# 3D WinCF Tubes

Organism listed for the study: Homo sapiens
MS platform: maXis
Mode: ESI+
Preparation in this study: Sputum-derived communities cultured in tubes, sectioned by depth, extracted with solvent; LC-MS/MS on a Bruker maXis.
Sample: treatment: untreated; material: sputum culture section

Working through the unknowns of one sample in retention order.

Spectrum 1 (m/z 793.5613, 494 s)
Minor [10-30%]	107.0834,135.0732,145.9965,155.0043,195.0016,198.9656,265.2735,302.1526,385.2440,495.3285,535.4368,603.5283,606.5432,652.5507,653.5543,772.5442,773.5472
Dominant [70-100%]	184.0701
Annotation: Best ion formula, uncertain: C45H79NO8P+. What was isolated is the M+1 isotope of that ion.

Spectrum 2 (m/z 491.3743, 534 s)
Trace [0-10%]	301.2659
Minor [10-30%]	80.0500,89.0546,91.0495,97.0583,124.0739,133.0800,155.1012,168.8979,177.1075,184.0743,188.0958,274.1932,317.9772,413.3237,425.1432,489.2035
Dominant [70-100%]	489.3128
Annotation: Neutral losses: C6H6 to 413.3237.

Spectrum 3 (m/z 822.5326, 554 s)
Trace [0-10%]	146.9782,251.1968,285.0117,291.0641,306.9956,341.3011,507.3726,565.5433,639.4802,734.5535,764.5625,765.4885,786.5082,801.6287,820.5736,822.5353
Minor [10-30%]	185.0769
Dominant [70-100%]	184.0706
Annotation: Best ion formula, uncertain: C45H77NO10P+. The call may need more than this one scan.

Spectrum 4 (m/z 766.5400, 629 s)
Minor [10-30%]	92.0556,118.0824,120.9643,158.0660,185.0751,186.0737,341.3050 [C21H41O3+],474.9350,624.5017,626.5197 [C37H73NO4P+],628.5316,709.5112 [C41H74O7P+],723.4877 [C41H72O8P+],758.5682
Major [30-70%]	164.0028,625.5184 [C41H69O4+],627.5267
Dominant [70-100%]	184.0693
Annotation: Best ion formula, uncertain: C43H77NO8P+.

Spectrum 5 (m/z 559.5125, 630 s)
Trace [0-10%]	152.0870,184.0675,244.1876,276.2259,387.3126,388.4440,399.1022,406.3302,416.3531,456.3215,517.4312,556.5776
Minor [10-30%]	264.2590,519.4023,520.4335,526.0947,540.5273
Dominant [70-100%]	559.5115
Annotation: Best ion formula, uncertain: C34H68N2NaO2+. Another ion of the same compound would help confirm this.
